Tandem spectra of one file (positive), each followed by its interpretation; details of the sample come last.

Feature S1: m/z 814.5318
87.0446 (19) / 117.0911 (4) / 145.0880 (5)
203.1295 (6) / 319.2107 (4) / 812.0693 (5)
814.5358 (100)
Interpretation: By mass alone: 117.0911 C6H13O2+, 87.0446 C4H7O2+. Formula: undetermined. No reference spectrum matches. It comes off at 10.4 min.

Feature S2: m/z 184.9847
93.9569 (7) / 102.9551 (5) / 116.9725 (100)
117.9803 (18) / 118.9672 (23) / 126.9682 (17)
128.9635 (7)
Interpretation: Reads as inorganic or metal-containing ion. It comes off at 10.6 min.

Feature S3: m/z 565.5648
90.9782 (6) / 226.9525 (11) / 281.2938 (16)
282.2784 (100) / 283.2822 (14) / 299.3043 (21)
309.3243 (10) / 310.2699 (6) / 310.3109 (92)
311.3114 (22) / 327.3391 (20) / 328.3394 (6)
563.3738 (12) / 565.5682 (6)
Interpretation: Best ion formula, uncertain: C36H73N2O2+. This spectrum alone may not be enough to confirm it. It comes off at 10.3 min.
Peak assignments: 282.2784 C18H36NO+ | 310.3109 C20H40NO+ | 565.5682 precursor
Candidates for C36H72N2O2 [M+H]+, with the chance of each: N-[2-(hexadecanoylamino)ethyl]octadecanamide, CCCCCCCCCCCCCCCCCC(=O)NCCNC(=O)CCCCCCCCCCCCCCC 0.11 | CCCCCCCCCCCCCCCC(=O)NCCN(CC)C(=O)CCCCCCCCCCCCCCC (in silico) 0.05 | other 0.84

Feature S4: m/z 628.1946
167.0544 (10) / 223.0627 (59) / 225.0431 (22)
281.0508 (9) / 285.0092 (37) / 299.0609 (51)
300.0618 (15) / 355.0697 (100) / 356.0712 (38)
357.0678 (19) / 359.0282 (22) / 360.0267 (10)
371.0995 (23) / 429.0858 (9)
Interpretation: Reads as siloxane background ion. It comes off at 9.2 min.

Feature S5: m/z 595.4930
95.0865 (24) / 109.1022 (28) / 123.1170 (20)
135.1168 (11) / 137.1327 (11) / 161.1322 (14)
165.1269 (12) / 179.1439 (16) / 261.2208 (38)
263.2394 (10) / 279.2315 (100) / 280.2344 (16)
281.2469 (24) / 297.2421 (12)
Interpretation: A weak lead: FA 36:3;O4, C36H66O6, [M+H]+. It comes off at 8.8 min.
Peak assignments: 95.0865 C7H11+ | 109.1022 C8H13+ | 123.1170 C9H15+ | 135.1168 C10H15+ | 137.1327 C10H17+ | 161.1322 C12H17+ | 165.1269 C11H17O+ | 179.1439 C12H19O+ | 261.2208 C18H29O+ | 279.2315 C18H31O2+ | 281.2469 C18H33O2+ | 297.2421 C18H33O3+

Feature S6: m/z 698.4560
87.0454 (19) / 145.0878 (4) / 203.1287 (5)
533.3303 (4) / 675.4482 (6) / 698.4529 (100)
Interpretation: Reads as siloxane background ion. A better scan would help confirm this. It comes off at 9.7 min.

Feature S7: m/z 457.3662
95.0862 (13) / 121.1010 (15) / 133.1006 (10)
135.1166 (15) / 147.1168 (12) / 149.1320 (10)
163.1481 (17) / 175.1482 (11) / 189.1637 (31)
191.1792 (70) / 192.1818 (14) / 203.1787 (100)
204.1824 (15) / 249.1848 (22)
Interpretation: [M+H]+ of C30H48O3; a weak lead is Oleanolic acid, CC1(C)CCC2(C(=O)O)CCC3(C)C(=CCC4C5(C)CCC(O)C(C)(C)C5CCC43C)C2C1 or something close to it. It comes off at 7.9 min.
Peak assignments: 95.0862 C7H11+ | 121.1010 C9H13+ | 133.1006 C10H13+ | 135.1166 C10H15+ | 147.1168 C11H15+ | 149.1320 C11H17+ | 163.1481 C12H19+ | 175.1482 C13H19+ | 189.1637 C14H21+ | 191.1792 C14H23+ | 203.1787 C15H23+ | 249.1848 C16H25O2+
Candidates for C30H48O3 [M+H]+, with the chance of each: Oleanolic acid, CC1(C)CCC2(C(=O)O)CCC3(C)C(=CCC4C5(C)CCC(O)C(C)(C)C5CCC43C)C2C1 0.21 | Ursolic acid, CC1CCC2(C(=O)O)CCC3(C)C(=CCC4C5(C)CCC(O)C(C)(C)C5CCC43C)C2C1C 0.12 | Katonic acid, CC1(C(=O)O)CCC2(C)CCC3(C)C(=CCC4C5(C)CCC(O)C(C)(C)C5CCC43C)C2C1 0.07 | Ursolic acid (Malol), CC1CC(C(=O)O)C2CCC3(C)C(=CCC4C5(C)CCC(O)C(C)(C)C5CCC43C)C2C1C 0.05 | Oleanolic Acid (Caryophyllin), CC1(C)CC(C(=O)O)C2CCC3(C)C(=CCC4C5(C)CCC(O)C(C)(C)C5CCC43C)C2C1 0.05 | other 0.50

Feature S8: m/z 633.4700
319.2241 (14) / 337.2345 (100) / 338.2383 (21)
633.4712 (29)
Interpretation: Ion C36H66NaO7+, likely [M+Na]+ of C36H66O7; structure open. It comes off at 8.0 min.
Peak assignments: 319.2241 C18H32NaO3+ | 337.2345 C18H34NaO4+ | 633.4712 precursor
Candidates for C36H66O7 [M+Na]+, with the chance of each: CCCCCC=CCC(O)C(O)CCCCCCCC(=O)OC(CCCCCCCC(=O)O)C(O)CC=CCCCCC (in silico) 0.06 | CCCCCC=CCC(O)C(O)CCCCCCCC(=O)OC(CC=CCCCCC)C(O)CCCCCCCC(=O)O (in silico) 0.03 | CCCCCCC(O)CC=CCCCCCCC(O)C(=O)OC(CCCCCCC=CCC(O)CCCCCC)C(=O)O (in silico) 0.03 | other 0.88

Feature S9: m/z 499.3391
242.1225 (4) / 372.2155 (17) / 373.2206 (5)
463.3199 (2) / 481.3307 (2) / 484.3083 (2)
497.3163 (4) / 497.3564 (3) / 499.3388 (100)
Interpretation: Mass differences fit H2O to 481.3307, 2 H2O to 463.3199. Formula: undetermined. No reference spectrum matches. It comes off at 8.3 min.

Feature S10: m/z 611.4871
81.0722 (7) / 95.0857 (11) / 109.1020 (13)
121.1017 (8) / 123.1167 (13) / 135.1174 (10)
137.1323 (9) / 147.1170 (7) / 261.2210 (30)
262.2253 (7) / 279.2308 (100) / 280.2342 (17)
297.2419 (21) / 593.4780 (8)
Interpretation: Best ion formula, uncertain: C36H67O7+. Another ion of the same compound would help confirm this. It comes off at 8.0 min.
Peak assignments: 95.0857 C7H11+ | 109.1020 C8H13+ | 121.1017 C9H13+ | 123.1167 C9H15+ | 135.1174 C10H15+ | 137.1323 C10H17+ | 147.1170 C11H15+ | 261.2210 C18H29O+ | 279.2308 C18H31O2+ | 297.2419 C18H33O3+ | 593.4780 C36H65O6+ (loss of H2O)

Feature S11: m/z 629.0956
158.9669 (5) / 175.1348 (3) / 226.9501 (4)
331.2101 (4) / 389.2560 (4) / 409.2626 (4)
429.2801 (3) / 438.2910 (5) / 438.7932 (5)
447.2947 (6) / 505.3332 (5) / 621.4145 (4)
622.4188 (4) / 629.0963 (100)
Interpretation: Reads as inorganic or metal-containing ion. A better scan would help confirm this. It comes off at 10.9 min.

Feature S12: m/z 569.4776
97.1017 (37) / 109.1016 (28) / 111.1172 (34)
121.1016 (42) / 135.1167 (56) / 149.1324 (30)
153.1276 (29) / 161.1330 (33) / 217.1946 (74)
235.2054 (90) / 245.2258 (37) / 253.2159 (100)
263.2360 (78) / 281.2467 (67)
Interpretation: Ranked ion formulas (unconfirmed): C34H65O6+ 0.86. Top candidate: [M+H]+ of C34H64O6. Under C34H65O6+: main product ions: 281.2467 C18H33O2+, 263.2360 C18H31O+, 253.2159 C16H29O2+, 245.2258 C18H29+, 235.2054 C16H27O+, 217.1946 C16H25+, 161.1330 C12H17+, 153.1276 C10H17O+, 149.1324 C11H17+, 135.1167 C10H15+, 121.1016 C9H13+, 111.1172 C8H15+, 109.1016 C8H13+, 97.1017 C7H13+. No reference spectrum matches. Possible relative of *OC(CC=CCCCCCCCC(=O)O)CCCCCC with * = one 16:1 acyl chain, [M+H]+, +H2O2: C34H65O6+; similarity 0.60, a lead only. It comes off at 8.5 min.

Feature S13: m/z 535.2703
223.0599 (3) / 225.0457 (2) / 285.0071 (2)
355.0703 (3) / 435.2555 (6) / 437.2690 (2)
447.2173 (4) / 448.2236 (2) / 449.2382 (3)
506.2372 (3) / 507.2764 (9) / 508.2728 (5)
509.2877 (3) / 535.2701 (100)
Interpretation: Reads as siloxane background ion. A better scan would help confirm this. It comes off at 8.7 min.

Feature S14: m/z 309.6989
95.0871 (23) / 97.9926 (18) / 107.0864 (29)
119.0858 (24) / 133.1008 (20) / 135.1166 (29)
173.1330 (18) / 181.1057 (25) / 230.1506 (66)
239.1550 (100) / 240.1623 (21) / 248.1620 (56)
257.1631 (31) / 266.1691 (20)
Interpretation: Formula: undetermined. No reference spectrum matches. It comes off at 7.7 min.

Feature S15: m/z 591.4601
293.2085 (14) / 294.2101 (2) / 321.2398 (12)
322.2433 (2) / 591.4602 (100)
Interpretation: Best ion formula, uncertain: C34H64NaO6+. It comes off at 8.5 min.
Peak assignments: 293.2085 C16H30NaO3+ | 321.2398 C18H34NaO3+ | 591.4602 precursor

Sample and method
Species: Mus musculus
Acquired on: maXis
Preparation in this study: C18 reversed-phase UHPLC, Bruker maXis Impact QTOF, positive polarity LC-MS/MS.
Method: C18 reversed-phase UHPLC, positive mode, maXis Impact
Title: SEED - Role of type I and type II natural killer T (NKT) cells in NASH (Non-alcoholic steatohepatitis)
